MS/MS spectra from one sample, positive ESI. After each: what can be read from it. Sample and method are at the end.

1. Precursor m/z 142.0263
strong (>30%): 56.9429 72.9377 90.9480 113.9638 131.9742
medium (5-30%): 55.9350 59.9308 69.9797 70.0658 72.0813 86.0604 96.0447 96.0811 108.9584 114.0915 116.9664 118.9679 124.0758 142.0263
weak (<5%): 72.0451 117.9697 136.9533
Reads as inorganic or metal-containing ion. Estimated probability 0.80. Observed at 0.9 min.

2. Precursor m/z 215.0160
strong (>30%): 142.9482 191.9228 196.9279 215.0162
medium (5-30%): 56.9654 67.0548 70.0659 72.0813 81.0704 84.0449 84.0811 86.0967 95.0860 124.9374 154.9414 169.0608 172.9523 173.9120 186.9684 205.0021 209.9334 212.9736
Unassigned. Observed at 0.9 min.

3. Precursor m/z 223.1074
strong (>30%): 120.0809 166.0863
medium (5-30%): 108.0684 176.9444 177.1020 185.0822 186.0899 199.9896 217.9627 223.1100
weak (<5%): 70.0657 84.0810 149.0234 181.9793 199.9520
Likely Glycyl-phenylalanine, NCC(=O)NC(Cc1ccccc1)C(=O)O or a close isomer (C11H14N2O3, [M+H]+). Class: Carboxylic acids and derivatives. Estimated probability 0.84. Observed at 0.9 min.
Annotated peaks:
70.0657 C4H8N+
84.0810 C5H10N+
120.0809 C8H10N+
149.0234 C8H5O3+
166.0863 C9H12NO2+
177.1020 C10H13N2O+
223.1100 C11H15N2O3+ (precursor)
Ranked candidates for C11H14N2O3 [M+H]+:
Glycyl-phenylalanine, NCC(=O)NC(Cc1ccccc1)C(=O)O 84%
none of these 16%

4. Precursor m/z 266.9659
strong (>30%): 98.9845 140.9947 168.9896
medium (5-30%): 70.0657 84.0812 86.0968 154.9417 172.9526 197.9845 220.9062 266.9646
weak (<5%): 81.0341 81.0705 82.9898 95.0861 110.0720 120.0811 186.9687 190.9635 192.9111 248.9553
Tentatively 2,3-Bisphosphoglyceric acid, O=C(O)C(COP(=O)(O)O)OP(=O)(O)O or a related isomer (C3H8O10P2, [M+H]+). This scan alone may not settle the call. Estimated probability 0.60. Observed at 0.9 min.
Annotated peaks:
82.9898 H4O3P+
98.9845 H4O4P+
140.9947 C2H6O5P+
168.9896 C3H6O6P+
266.9646 C3H9O10P2+ (precursor)
Ranked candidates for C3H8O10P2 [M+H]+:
2,3-Bisphosphoglyceric acid, O=C(O)C(COP(=O)(O)O)OP(=O)(O)O 39%
1,3-Bisphosphoglyceric acid, O=C(OP(=O)(O)O)C(O)COP(=O)(O)O 30%
phosphono 3-hydroxy-2-phosphonooxypropanoate, O=C(OP(=O)(O)O)C(CO)OP(=O)(O)O 7%
(1,2-dihydroxy-3-oxo-3-phosphonooxypropyl)phosphonic acid, O=C(OP(=O)(O)O)C(O)C(O)P(=O)(O)O 6%
none of these 18%

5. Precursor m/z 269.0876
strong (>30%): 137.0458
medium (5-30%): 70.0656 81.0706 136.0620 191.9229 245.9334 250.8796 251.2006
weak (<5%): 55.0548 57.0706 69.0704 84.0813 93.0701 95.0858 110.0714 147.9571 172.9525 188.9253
Tentative composition C10H13N4O5+. Estimated probability 0.66. Observed at 0.9 min.
Annotated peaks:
70.0656 C4H8N+
81.0706 C6H9+
95.0858 C7H11+
110.0714 C5H8N3+
137.0458 C5H5N4O+
Ranked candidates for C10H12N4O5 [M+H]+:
Inosine, O=c1nc[nH]c2c1ncn2C1OC(CO)C(O)C1O 26%
Allopurinol riboside, OCC1OC(n2ncc3c(O)ncnc32)C(O)C1O 8%
none of these 66%

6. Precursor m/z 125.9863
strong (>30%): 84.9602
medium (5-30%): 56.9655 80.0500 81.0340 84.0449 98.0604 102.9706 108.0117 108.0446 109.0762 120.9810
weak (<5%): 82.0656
Probably not a sample metabolite as such: calcium adduct ion, CaC3H4NO2+. Estimated probability 0.65. Observed at 1.0 min.

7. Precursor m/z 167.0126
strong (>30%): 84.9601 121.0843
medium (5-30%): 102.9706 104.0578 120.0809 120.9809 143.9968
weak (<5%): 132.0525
Reads as inorganic or metal-containing ion. This scan alone may not settle the call. Estimated probability 0.78. Observed at 1.0 min.

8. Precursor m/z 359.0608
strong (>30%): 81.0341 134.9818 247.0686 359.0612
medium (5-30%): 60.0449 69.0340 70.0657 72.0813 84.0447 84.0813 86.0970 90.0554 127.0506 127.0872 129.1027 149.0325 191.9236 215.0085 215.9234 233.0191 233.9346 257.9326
Likely formula C11H17N2O8P ([M+Na]+, ion C11H17N2NaO8P+). Estimated probability 0.95. Observed at 1.0 min.
Annotated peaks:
60.0449 C2H6NO+
69.0340 C4H5O+
70.0657 C4H8N+
72.0813 C4H10N+
81.0341 C5H5O+
84.0447 C4H6NO+
84.0813 C5H10N+
86.0970 C5H12N+
90.0554 C3H8NO2+
127.0506 C5H7N2O2+
127.0872 C6H11N2O+
129.1027 C6H13N2O+
134.9818 CH5NaO4P+
149.0325 C5H6N2NaO2+
359.0612 C11H17N2NaO8P+ (precursor)
Ranked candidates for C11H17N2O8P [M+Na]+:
COP(=O)(O)OC1CC(n2cc(C)c(=O)[nH]c2=O)OC1CO 18%
Cc1cn(C2CC(O)C(C)(OCP(=O)(O)O)O2)c(=O)[nH]c1=O 4%
none of these 78%

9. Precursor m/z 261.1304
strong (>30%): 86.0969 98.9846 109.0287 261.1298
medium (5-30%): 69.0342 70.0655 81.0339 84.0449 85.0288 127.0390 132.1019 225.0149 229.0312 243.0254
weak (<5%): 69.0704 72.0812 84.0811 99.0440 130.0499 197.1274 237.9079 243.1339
Fragments with one fitting formula: 81.0339 C5H5O+, 69.0704 C5H9+, 69.0342 C4H5O+. Observed at 1.0 min.

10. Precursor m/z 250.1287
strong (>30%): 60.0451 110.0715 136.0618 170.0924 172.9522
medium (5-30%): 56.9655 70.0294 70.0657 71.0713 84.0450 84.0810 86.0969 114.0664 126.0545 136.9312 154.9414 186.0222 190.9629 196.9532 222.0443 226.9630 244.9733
Tentative composition C10H20NO6+. Possibly formed in the source. Observed at 1.0 min.

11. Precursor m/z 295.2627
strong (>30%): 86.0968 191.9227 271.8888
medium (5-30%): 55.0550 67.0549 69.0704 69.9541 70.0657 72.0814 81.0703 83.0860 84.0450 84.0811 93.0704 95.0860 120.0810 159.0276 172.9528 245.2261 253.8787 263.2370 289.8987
Mass differences fit CH4O to 263.2370. Fragments with one fitting formula: 95.0860 C7H11+, 93.0704 C7H9+, 86.0968 C5H12N+, 84.0811 C5H10N+, 84.0450 C4H6NO+, 83.0860 C6H11+, 81.0703 C6H9+, 72.0814 C4H10N+, 70.0657 C4H8N+, 69.0704 C5H9+, 67.0549 C5H7+, 55.0550 C4H7+. Observed at 1.0 min.

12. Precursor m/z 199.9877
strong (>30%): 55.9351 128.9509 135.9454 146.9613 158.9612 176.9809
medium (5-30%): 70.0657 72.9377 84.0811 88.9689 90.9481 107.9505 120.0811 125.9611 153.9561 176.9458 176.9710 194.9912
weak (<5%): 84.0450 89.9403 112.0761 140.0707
Reads as inorganic or metal-containing ion. Estimated probability 0.80. Observed at 1.0 min.

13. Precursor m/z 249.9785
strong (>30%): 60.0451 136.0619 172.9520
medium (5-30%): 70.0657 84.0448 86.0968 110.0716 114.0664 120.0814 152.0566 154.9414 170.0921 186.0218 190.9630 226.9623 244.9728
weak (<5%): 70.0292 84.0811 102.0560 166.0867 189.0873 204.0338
Not annotated. Observed at 1.1 min.

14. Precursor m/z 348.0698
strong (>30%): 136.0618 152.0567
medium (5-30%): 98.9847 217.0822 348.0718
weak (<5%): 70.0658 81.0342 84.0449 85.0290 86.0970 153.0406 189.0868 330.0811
Likely 3'-AMP, Nc1ncnc2c1ncn2C1OC(CO)C(OP(=O)(O)O)C1O or a close isomer (C10H14N5O7P, [M+H]+). Class: Purine nucleotides. Estimated probability 0.89. Observed at 1.1 min.
Annotated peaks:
98.9847 H4O4P+
136.0618 C5H6N5+
348.0718 C10H15N5O7P+ (precursor)
Ranked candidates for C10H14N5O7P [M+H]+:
3'-AMP, Nc1ncnc2c1ncn2C1OC(CO)C(OP(=O)(O)O)C1O 44%
2'-Adenylic acid, Nc1ncnc2c1ncn2C1OC(CO)C(O)C1OP(=O)(O)O 14%
adenosine 5'-monophosphate, Nc1ncnc2c1ncn2C1OC(COP(=O)(O)O)C(O)C1O 5%
none of these 37%

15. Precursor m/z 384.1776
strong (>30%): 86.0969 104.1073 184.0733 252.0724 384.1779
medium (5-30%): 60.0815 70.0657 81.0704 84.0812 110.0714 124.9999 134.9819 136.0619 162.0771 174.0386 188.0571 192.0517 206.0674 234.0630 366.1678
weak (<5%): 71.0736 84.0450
Tentatively the lipid LPC 7:1;O (C15H30NO8P, [M+H]+). Estimated probability 0.65. Observed at 1.1 min.
Annotated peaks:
60.0815 C3H10N+
70.0657 C4H8N+
81.0704 C6H9+
84.0450 C4H6NO+
84.0812 C5H10N+
86.0969 C5H12N+
104.1073 C5H14NO+
124.9999 C2H6O4P+
162.0771 C6H12NO4+
184.0733 C5H15NO4P+
366.1678 C15H29NO7P+
384.1779 C15H31NO8P+ (precursor)

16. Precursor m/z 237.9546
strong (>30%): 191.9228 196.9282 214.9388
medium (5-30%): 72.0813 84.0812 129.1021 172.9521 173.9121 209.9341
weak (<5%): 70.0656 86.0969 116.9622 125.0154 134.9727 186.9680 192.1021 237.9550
Reads as inorganic or metal-containing ion. Estimated probability 0.80. Observed at 1.1 min.

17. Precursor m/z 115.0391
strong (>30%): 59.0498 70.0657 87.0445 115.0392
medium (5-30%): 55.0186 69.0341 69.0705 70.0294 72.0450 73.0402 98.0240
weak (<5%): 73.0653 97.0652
Mass differences fit CO to 87.0445. Fragments with one fitting formula: 87.0445 C4H7O2+, 73.0402 C2H5N2O+, 70.0294 C3H4NO+, 69.0341 C4H5O+, 59.0498 C3H7O+, 55.0186 C3H3O+. Observed at 1.2 min.

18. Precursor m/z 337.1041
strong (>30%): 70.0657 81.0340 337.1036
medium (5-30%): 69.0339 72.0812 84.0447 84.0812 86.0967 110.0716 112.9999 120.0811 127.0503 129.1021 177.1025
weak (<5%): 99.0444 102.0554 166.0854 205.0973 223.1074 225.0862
Fragments with one fitting formula: 127.0503 C5H7N2O2+, 120.0811 C8H10N+, 110.0716 C5H8N3+, 86.0967 C5H12N+, 84.0812 C5H10N+, 84.0447 C4H6NO+, 81.0340 C5H5O+, 72.0812 C4H10N+, 70.0657 C4H8N+, 69.0339 C4H5O+. Observed at 1.2 min.

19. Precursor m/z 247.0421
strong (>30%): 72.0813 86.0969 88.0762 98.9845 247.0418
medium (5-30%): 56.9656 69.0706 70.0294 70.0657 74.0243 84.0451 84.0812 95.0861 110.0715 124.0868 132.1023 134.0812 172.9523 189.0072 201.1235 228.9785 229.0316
Mass differences fit H2O to 229.0316. Observed at 1.2 min.

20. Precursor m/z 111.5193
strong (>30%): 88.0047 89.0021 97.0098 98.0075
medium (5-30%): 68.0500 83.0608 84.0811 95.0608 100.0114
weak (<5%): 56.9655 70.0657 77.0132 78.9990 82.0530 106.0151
No confident match or formula. Observed at 1.2 min.

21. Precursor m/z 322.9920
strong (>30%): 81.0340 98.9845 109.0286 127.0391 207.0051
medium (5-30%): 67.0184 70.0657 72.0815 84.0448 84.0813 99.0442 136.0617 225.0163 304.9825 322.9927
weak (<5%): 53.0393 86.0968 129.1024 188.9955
Fragments with one fitting formula: 109.0286 C6H5O2+, 99.0442 C5H7O2+, 84.0813 C5H10N+, 84.0448 C4H6NO+, 81.0340 C5H5O+, 72.0815 C4H10N+, 70.0657 C4H8N+, 67.0184 C4H3O+. Observed at 1.2 min.

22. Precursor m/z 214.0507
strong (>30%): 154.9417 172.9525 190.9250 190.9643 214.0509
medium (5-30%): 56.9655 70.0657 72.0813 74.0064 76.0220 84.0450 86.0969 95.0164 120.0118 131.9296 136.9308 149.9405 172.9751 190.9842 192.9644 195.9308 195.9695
The ion is C7H13NNaO3S+. Another ion of the same compound would help confirm this. Some main peaks are unassigned, so the spectrum may be mixed. Observed at 1.2 min.

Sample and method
Organism or sample type: Golden Syrian hamster
Acquired on: Q Exactive Plus
Run details: material: spleen; treatment: antibiotics; health: infected with Leishmania donovani; method: C8 column, positive mode, Q Exactive Plus
Study: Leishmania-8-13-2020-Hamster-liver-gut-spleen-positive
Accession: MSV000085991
